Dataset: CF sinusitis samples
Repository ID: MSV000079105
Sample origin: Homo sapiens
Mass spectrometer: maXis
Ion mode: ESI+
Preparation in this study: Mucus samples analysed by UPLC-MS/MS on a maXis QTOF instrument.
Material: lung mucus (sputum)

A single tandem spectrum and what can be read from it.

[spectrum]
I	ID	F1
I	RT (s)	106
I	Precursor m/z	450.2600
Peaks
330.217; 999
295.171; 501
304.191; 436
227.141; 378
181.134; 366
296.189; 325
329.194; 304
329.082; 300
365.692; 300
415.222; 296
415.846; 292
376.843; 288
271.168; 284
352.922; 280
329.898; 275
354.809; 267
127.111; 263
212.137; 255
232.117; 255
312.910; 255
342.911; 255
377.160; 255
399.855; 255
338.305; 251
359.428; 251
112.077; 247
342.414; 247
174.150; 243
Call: Precursor loses H2O + NH3 to 415.222.
